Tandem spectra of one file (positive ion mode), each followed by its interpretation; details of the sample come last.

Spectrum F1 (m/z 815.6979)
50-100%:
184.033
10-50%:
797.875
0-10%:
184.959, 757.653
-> Best ion formula, uncertain: C47H96N2O6P+. Much of the strong signal is not assigned to this ion. RT = 77.8 min

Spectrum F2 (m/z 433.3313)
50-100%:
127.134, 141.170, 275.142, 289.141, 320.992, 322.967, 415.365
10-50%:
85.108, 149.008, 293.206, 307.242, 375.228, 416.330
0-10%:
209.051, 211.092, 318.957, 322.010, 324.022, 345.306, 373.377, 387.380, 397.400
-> Best ion formula, uncertain: C27H45O4+. This scan alone may not settle the call. Much of the strong signal is not assigned to this ion. RT = 78.2 min

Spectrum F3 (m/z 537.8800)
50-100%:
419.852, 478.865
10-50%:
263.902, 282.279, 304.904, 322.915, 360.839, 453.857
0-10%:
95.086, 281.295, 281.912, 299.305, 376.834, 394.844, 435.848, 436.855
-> Likely inorganic or metal-containing ion. RT = 78.3 min

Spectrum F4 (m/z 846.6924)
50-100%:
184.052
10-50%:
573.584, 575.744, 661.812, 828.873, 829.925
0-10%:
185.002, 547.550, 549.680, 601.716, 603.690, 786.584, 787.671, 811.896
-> Tentatively the lipid PC 40:0 (C48H96NO8P, [M+H]+). RT = 78.3 min

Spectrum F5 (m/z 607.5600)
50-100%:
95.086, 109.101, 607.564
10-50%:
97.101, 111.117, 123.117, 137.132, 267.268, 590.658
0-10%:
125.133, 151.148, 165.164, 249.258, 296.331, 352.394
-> Tentative formulas, best first: C38H75N2OS+ (91% of fragment height). Top candidate: [M+H]+ of C38H74N2OS. Assuming C38H75N2OS+: main product ions: 352.394 C24H50N+, 296.331 C20H42N+, 267.268 C18H35O+, 249.258 C18H33+, 165.164 C12H21+, 151.148 C11H19+, 137.132 C10H17+, 125.133 C9H17+, 123.117 C9H15+, 111.117 C8H15+, 109.101 C8H13+, 97.101 C7H13+, 95.086 C7H11+. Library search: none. RT = 78.4 min

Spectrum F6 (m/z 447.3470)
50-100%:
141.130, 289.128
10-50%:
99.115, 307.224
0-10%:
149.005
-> Best ion formula, uncertain: C28H47O4+. Much of the strong signal is not assigned to this ion. RT = 78.5 min

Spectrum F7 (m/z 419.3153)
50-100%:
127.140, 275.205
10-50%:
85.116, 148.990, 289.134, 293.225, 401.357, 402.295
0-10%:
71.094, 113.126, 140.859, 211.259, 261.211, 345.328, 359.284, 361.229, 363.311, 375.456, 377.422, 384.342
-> Best ion formula, uncertain: C26H43O4+. This scan alone may not settle the call. Much of the strong signal is not assigned to this ion. RT = 78.7 min

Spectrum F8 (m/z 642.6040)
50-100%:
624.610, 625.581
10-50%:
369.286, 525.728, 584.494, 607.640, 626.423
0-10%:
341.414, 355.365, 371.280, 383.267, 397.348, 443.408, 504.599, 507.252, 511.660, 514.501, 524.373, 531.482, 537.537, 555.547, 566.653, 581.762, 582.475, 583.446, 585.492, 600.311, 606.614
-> Best ion formula, uncertain: C39H80NO5+. RT = 78.8 min

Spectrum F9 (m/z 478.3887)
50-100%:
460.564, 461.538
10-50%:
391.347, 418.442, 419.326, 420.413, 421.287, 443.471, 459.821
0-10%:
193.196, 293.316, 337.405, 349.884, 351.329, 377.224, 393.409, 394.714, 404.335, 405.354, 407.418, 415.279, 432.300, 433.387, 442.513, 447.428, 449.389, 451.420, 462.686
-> Best ion formula, uncertain: C29H52NO4+. Much of the strong signal is not assigned to this ion. RT = 78.9 min

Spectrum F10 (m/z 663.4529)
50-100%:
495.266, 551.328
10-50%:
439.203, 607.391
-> [M+H]+ of C42H63O4P, probably Tris(2,4-di-tert-butylphenyl)phosphate, CC(C)(C)c1ccc(OP(=O)(Oc2ccc(C(C)(C)C)cc2C(C)(C)C)Oc2ccc(C(C)(C)C)cc2C(C)(C)C)c(C(C)(C)C)c1. Class: Organic phosphoric acids and derivatives. RT = 78.9 min.
Possible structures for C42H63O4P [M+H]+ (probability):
Tris(2,4-di-tert-butylphenyl)phosphate, CC(C)(C)c1ccc(OP(=O)(Oc2ccc(C(C)(C)C)cc2C(C)(C)C)Oc2ccc(C(C)(C)C)cc2C(C)(C)C)c(C(C)(C)C)c1, p=80%
tris(3,5-ditert-butylphenyl) phosphate, CC(C)(C)c1cc(OP(=O)(Oc2cc(C(C)(C)C)cc(C(C)(C)C)c2)Oc2cc(C(C)(C)C)cc(C(C)(C)C)c2)cc(C(C)(C)C)c1, p=4%
none of these, p=16%
Fragment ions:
439.203: C26H32O4P+
495.266: C30H40O4P+
551.328: C34H48O4P+
607.391: C38H56O4P+ (C4H8 lost)

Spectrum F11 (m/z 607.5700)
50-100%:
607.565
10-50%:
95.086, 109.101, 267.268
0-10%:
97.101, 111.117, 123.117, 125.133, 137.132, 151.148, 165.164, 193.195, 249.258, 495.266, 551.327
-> The ion is C39H75O4+. Class: Glycerolipids. RT = 79.5 min.
Fragment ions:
95.086: C7H11+
97.101: C7H13+
109.101: C8H13+
111.117: C8H15+
123.117: C9H15+
125.133: C9H17+
137.132: C10H17+
151.148: C11H19+
165.164: C12H21+
193.195: C14H25+
249.258: C18H33+
267.268: C18H35O+
607.565: C39H75O4+ (precursor)

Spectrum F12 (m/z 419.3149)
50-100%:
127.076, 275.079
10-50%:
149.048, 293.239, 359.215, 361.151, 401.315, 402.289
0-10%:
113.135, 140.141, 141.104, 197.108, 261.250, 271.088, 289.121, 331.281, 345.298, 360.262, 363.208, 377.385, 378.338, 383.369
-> Best ion formula, uncertain: C26H43O4+. This scan alone may not settle the call. Much of the strong signal is not assigned to this ion. RT = 79.8 min

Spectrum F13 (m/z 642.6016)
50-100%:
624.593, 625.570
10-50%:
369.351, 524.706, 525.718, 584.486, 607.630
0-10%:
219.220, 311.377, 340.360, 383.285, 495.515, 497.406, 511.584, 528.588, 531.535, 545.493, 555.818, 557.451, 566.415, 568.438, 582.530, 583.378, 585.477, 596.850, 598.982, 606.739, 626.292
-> Best ion formula, uncertain: C39H80NO5+. RT = 79.9 min

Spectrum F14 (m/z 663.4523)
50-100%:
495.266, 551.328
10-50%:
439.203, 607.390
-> [M+H]+ of C42H63O4P, probably Tris(2,4-di-tert-butylphenyl)phosphate, CC(C)(C)c1ccc(OP(=O)(Oc2ccc(C(C)(C)C)cc2C(C)(C)C)Oc2ccc(C(C)(C)C)cc2C(C)(C)C)c(C(C)(C)C)c1. Class: Organic phosphoric acids and derivatives. RT = 80.0 min.
Possible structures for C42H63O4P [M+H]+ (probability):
Tris(2,4-di-tert-butylphenyl)phosphate, CC(C)(C)c1ccc(OP(=O)(Oc2ccc(C(C)(C)C)cc2C(C)(C)C)Oc2ccc(C(C)(C)C)cc2C(C)(C)C)c(C(C)(C)C)c1, p=80%
tris(3,5-ditert-butylphenyl) phosphate, CC(C)(C)c1cc(OP(=O)(Oc2cc(C(C)(C)C)cc(C(C)(C)C)c2)Oc2cc(C(C)(C)C)cc(C(C)(C)C)c2)cc(C(C)(C)C)c1, p=4%
none of these, p=16%
Fragment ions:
439.203: C26H32O4P+
495.266: C30H40O4P+
551.328: C34H48O4P+
607.390: C38H56O4P+ (C4H8 lost)

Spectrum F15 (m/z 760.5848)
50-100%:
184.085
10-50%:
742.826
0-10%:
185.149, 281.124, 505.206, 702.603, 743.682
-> Best ion formula, uncertain: C42H83NO8P+. Class: Glycerophospholipids. RT = 80.1 min

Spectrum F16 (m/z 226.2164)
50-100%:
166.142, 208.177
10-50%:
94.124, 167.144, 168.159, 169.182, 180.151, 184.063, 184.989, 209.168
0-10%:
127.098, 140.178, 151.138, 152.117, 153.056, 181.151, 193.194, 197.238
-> The ion is C14H28NO+. This scan alone may not settle the call. Much of the strong signal is not assigned to this ion. RT = 80.1 min

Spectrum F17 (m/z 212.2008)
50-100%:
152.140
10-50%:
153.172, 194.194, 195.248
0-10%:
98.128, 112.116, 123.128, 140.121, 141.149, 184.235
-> Best ion formula, uncertain: C13H26NO+. Much of the strong signal is not assigned to this ion. RT = 80.5 min

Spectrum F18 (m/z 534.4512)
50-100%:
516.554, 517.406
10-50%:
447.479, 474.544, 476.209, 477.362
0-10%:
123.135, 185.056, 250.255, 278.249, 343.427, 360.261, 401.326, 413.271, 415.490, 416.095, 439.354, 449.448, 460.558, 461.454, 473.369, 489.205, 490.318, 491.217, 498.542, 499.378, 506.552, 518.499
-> Best ion formula, uncertain: C33H60NO4+. This scan alone may not settle the call. RT = 80.7 min

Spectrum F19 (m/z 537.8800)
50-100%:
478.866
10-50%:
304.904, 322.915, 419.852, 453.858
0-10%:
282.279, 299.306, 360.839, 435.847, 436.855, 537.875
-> Likely inorganic or metal-containing ion. RT = 80.8 min

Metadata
Organism: Mus musculus; MERS coronavirus
Instrument: LTQ Orbitrap Velos
Time: day 7
Dose: 5x10^6 pfu
Strain: C57BL/6J-hDPP4
Method: lipidomics LC-MS/MS positive mode, LTQ Orbitrap Velos, HSS T3
Material: lung
Treatment: icMERS-CoV MA1 infection, 5x10^6 pfu
Data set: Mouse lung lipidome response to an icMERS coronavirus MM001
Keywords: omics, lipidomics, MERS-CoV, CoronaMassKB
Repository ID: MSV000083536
